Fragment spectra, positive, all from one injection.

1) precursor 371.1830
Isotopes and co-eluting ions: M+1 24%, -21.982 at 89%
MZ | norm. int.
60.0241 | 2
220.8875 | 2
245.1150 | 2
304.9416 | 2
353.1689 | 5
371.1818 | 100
Ion formula probably C20H28NaO5+. This scan alone may not settle the call. Eluted at 11.5 min. CE 32.

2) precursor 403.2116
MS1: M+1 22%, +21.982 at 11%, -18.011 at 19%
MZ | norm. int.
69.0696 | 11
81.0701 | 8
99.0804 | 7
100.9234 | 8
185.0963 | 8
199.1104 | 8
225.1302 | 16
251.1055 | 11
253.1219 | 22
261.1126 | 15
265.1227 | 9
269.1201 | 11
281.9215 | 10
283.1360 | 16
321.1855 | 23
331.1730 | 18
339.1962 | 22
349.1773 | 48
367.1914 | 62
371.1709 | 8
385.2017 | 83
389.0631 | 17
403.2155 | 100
Neutral losses: H2O to 385.2017, 2 H2O to 367.1914, CH2O2 + H2O to 339.1962. Small ions: 99.0804 C6H11O+, 81.0701 C6H9+, 69.0696 C5H9+. Formula: undetermined. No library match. Eluted at 11.5 min. CE 32.

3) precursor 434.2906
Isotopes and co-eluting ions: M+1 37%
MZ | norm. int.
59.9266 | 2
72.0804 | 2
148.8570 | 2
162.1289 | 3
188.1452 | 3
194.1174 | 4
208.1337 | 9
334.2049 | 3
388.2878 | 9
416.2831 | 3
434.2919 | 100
The ion is C25H40NO5+. This scan alone may not settle the call. Eluted at 11.5 min. CE 32.

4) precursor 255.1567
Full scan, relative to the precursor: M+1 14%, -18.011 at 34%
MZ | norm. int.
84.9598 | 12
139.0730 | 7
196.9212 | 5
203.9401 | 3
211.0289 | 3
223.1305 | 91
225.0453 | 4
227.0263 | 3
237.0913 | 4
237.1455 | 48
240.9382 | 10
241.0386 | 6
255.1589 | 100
Neutral losses: H2O to 237.1455, CH4O to 223.1305. Candidate ion formulas, none certain: C12H24NaO4+, score 0.32. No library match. Eluted at 11.5 min. CE 32.

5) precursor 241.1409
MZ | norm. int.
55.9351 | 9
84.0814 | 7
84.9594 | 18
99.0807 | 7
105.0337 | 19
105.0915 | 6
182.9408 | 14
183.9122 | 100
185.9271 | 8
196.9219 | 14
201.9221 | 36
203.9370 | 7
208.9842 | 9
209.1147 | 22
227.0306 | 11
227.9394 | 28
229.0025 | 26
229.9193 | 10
Small ions: 105.0915 C5H13O2+, 99.0807 C6H11O+. Formula: undetermined. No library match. The spectrum may be mixed. Eluted at 11.4 min. CE 32.

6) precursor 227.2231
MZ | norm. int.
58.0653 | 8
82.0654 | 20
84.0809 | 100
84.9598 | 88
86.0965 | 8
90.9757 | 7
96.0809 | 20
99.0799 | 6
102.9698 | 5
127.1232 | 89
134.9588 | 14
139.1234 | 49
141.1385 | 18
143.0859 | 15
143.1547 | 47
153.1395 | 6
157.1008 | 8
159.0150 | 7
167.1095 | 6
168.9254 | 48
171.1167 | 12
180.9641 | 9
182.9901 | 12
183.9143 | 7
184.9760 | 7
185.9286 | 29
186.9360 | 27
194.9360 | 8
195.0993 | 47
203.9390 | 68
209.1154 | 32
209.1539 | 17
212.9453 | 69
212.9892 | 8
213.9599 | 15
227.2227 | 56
Main product ions: 143.1547 C8H19N2+, 139.1234 C8H15N2+, 127.1232 C7H15N2+, 84.0809 C5H10N+. Ion formula probably C12H27N4+. Much of the strong signal is not assigned to this ion. The spectrum may be mixed. Eluted at 11.4 min. CE 32.

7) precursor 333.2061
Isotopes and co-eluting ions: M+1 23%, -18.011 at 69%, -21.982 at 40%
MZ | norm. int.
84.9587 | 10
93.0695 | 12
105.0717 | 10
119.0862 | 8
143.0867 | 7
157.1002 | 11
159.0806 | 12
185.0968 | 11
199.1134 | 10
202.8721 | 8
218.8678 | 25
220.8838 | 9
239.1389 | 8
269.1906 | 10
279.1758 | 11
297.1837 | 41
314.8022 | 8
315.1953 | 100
Neutral losses: H2O to 315.1953. Small ions: 119.0862 C9H11+, 93.0695 C7H9+. Formula: undetermined. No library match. Eluted at 11.4 min. CE 32.

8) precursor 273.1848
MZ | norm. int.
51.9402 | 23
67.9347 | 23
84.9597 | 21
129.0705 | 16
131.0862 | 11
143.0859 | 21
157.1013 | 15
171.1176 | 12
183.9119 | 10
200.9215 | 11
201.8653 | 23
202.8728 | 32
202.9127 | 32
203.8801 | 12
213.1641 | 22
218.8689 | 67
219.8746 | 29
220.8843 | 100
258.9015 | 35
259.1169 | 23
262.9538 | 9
The ion is C18H25O2+. May be an in-source fragment. Much of the strong signal is not assigned to this ion. The spectrum may be mixed. Eluted at 11.5 min. CE 32.

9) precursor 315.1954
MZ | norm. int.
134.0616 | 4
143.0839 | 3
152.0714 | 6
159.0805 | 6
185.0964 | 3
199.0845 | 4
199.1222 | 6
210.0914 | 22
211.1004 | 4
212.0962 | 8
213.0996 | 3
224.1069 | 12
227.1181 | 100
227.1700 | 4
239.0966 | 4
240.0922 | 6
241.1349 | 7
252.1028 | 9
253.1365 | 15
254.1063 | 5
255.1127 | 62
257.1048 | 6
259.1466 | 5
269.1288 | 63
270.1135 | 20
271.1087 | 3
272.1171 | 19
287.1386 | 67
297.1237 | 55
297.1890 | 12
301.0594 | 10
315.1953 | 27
Reads as calcium adduct ion (CaC14H31N2O3+). Estimated probability 0.58. The spectrum may be mixed. Eluted at 11.5 min. CE 32.

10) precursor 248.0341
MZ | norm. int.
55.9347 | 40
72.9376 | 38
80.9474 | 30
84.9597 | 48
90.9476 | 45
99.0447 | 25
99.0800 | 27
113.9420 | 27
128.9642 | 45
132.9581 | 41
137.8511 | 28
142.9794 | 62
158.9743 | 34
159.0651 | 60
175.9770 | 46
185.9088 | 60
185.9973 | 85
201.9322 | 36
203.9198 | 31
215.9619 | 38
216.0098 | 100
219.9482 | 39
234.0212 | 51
Reads as inorganic or metal-containing ion. Estimated probability 0.80. The spectrum may be mixed. Eluted at 11.5 min. CE 32.

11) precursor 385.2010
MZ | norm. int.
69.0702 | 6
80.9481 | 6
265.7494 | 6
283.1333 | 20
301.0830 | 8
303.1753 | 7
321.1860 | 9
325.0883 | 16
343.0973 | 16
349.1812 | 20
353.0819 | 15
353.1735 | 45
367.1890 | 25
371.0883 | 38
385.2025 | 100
Neutral losses: 2 H2O to 349.1812, CH2O2 + H2O to 321.1860. The ion is C23H29O5+. This scan alone may not settle the call. Eluted at 11.5 min. CE 32.

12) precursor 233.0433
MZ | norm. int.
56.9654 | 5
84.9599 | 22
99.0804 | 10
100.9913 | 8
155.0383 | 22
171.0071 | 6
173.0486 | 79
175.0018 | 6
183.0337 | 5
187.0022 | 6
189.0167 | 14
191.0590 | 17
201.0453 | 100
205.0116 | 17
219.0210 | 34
Formula: undetermined. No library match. The spectrum may be mixed. Eluted at 11.5 min. CE 32.

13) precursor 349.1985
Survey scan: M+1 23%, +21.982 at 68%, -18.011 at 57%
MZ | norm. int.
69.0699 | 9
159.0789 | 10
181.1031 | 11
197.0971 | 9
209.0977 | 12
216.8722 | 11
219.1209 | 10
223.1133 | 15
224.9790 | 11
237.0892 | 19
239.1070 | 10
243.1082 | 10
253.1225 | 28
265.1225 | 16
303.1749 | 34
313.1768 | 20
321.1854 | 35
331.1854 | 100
Neutral losses: 2 H2O to 313.1768. Small ions: 69.0699 C5H9+. Formula: undetermined. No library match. Eluted at 11.5 min. CE 32.

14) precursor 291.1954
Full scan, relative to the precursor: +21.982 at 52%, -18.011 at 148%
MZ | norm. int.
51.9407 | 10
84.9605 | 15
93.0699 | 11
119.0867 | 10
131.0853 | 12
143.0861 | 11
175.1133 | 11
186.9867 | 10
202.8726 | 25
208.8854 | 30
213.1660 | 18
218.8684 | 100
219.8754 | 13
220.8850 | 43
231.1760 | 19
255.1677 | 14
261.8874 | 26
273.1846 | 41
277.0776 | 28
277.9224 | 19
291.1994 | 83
Neutral losses: H2O to 273.1846. Small ions: 143.0861 C11H11+, 131.0853 C10H11+, 93.0699 C7H9+. Formula: undetermined. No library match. Eluted at 11.5 min. CE 32.

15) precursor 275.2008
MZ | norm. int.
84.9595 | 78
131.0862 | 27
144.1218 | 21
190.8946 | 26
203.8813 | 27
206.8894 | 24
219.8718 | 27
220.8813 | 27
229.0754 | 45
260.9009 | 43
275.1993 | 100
The ion is C18H27O2+. This scan alone may not settle the call. Much of the strong signal is not assigned to this ion. The spectrum may be mixed. Eluted at 11.5 min. CE 32.

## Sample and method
Source: Homo sapiens
Acquired on: Thermo Q Exactive HF-X Orbitrap
Study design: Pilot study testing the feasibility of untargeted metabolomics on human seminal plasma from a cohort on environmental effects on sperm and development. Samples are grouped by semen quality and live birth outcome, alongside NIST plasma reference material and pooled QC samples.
Material: seminal plasma
Birth outcome: Live birth
Clinical group: low semen quality
Run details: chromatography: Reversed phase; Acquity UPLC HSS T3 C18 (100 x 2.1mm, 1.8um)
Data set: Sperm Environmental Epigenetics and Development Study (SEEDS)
